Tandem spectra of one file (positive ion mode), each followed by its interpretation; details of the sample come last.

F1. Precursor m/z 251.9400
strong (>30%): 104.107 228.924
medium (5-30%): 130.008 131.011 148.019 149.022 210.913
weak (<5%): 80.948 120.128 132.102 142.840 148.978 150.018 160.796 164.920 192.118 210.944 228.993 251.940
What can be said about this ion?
Likely inorganic or metal-containing ion. (p = 0.80). tR 0.8 min.

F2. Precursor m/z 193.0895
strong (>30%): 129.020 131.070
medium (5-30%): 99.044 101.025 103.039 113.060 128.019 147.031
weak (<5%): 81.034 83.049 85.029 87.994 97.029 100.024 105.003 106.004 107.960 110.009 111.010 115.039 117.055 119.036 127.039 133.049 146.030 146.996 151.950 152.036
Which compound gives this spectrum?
Fragments: 131.070 C6H11O3+, 103.039 C4H7O3+. Tentative composition C8H17O3S+. (p = 0.70). tR 0.9 min.
Chance of each structure for C8H17O3S [M]+: 15% COC(=O)CC(O)CC[S+](C)C (in silico); 85% not listed

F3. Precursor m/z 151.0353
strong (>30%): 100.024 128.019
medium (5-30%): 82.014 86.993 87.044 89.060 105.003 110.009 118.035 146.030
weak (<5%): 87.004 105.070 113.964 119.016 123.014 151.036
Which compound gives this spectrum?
Probably not a sample metabolite as such: magnesium adduct ion, MgC5H7N2O2+. A better scan would help confirm this. (p = 0.77). tR 1.1 min.

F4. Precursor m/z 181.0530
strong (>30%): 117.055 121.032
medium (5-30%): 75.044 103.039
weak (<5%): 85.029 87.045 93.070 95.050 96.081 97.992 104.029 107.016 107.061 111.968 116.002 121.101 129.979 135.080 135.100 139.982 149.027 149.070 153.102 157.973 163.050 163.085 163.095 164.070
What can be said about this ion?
Peaks explained: 121.032 C4H9O2S+, 117.055 C5H9O3+, 75.044 C3H7O2+. C6H13O4S+; most likely C6H12O4S as [M+H]+. No structure assigned. (p = 0.80). tR 1.5 min.

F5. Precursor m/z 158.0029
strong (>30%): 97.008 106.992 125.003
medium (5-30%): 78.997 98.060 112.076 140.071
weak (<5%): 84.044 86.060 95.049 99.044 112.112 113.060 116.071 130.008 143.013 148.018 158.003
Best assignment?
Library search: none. No confident formula. tR 1.7 min.

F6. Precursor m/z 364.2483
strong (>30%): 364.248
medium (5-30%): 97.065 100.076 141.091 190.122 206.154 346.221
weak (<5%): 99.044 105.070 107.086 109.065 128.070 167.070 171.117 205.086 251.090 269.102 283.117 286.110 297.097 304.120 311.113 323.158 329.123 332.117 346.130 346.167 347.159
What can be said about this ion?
C21H34NO4+; most likely C21H33NO4 as [M+H]+. No structure assigned. (p = 0.72). tR 4.5 min.

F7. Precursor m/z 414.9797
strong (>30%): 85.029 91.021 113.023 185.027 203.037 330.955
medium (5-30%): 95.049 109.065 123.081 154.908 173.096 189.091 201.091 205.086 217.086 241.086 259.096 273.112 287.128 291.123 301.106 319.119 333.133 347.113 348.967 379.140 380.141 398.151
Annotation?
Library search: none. No confident formula. Low-mass fragments fit 123.081 C8H11O+, 113.023 C5H5O3+, 109.065 C7H9O+, 95.049 C6H7O+, 85.029 C4H5O2+. tR 4.6 min.

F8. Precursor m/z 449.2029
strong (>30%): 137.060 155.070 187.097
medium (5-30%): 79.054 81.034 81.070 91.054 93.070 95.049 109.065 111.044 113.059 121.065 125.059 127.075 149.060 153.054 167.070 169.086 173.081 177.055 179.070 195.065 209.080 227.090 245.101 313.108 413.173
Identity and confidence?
Fragments: 187.097 C9H15O4+, 169.086 C9H13O3+, 155.070 C8H11O3+, 149.060 C9H9O2+, 137.060 C8H9O2+, 109.065 C7H9O+. C20H33O11+; most likely C20H32O11 as [M+H]+. No structure assigned. (p = 0.75). tR 4.7 min.

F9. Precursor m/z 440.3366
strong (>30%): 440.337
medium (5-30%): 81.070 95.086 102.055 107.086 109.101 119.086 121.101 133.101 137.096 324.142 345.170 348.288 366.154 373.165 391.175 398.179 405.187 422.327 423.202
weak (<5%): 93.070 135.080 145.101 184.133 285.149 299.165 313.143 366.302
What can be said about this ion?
Peaks explained: 422.327 C25H44NO4+, 137.096 C9H13O+, 119.086 C9H11+, 109.101 C8H13+, 107.086 C8H11+, 95.086 C7H11+. Tentative composition C25H46NO5+. (p = 0.52). tR 8.5 min.

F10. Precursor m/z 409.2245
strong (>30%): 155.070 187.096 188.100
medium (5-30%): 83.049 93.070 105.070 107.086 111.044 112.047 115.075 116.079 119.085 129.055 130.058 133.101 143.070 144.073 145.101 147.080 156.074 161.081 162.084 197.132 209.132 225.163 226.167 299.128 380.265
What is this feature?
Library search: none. No confident formula. Low-mass fragments fit 161.081 C7H13O4+, 155.070 C8H11O3+, 145.101 C11H13+, 143.070 C7H11O3+, 129.055 C6H9O3+, 115.075 C6H11O2+, 111.044 C6H7O2+, 83.049 C5H7O+. tR 8.5 min.

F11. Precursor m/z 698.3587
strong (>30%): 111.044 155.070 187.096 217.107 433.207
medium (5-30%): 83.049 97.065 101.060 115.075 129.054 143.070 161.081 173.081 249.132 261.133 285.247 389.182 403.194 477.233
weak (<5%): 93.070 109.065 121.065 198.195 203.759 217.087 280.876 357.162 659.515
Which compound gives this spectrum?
Fragments: 187.096 C9H15O4+, 155.070 C8H11O3+. C31H56NO16+; most likely C31H52O16 as [M+NH4]+. No structure assigned. Likely class: Carboxylic acids and derivatives. (p = 0.89). tR 8.7 min.

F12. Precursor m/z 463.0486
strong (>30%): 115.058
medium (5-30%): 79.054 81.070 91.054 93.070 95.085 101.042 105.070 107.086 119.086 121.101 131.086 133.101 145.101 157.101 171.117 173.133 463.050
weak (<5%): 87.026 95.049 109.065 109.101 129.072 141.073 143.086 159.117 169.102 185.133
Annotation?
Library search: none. Ranked ion formulas (unconfirmed): C24H15O8S+ 0.24. Low-mass fragments fit 173.133 C13H17+, 157.101 C12H13+, 131.086 C10H11+, 119.086 C9H11+, 105.070 C8H9+, 95.085 C7H11+, 93.070 C7H9+, 81.070 C6H9+. tR 9.5 min.

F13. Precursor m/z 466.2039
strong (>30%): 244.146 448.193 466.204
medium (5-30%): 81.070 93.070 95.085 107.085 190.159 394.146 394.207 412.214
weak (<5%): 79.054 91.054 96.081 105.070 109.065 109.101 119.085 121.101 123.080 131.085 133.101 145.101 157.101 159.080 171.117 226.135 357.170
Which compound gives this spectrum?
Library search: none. No confident formula. Neutral losses: H2O to 448.193. Low-mass fragments fit 157.101 C12H13+, 145.101 C11H13+, 133.101 C10H13+, 109.101 C8H13+, 107.085 C8H11+, 95.085 C7H11+, 93.070 C7H9+, 81.070 C6H9+. tR 9.7 min.

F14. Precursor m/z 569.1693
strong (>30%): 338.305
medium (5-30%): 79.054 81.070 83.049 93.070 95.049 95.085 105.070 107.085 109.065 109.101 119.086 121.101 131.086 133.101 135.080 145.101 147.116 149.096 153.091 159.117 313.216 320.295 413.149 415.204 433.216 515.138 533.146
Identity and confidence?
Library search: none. No confident formula. Neutral losses: 3 H2O to 515.138. Low-mass fragments fit 153.091 C9H13O2+, 109.065 C7H9O+, 107.085 C8H11+, 105.070 C8H9+, 95.085 C7H11+, 95.049 C6H7O+, 93.070 C7H9+, 81.070 C6H9+. tR 9.9 min.

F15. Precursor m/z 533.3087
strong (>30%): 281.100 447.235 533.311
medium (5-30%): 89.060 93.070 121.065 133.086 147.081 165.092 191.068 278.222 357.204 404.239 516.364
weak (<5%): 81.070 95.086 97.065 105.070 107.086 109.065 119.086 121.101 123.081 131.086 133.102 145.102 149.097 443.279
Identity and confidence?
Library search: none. Ranked ion formulas (unconfirmed): C28H46NaO8+ 0.09. Low-mass fragments fit 145.102 C11H13+, 133.086 C6H13O3+, 121.065 C8H9O+, 107.086 C8H11+, 105.070 C8H9+, 95.086 C7H11+, 93.070 C7H9+, 89.060 C4H9O2+. Commonly read as 133.086 (polyethylene glycol unit), 89.060 (polyethylene glycol unit), though other structures fit. tR 10.4 min.

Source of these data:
Source given for the study: environmental samples
MS platform: Q Exactive
Preparation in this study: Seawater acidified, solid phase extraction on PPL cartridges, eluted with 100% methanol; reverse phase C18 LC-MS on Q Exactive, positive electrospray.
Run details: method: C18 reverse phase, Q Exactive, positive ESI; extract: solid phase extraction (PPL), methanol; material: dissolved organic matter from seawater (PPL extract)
Data set: Lab ETNP 2017 and 2018
Keywords: DOM, marine metabolomes
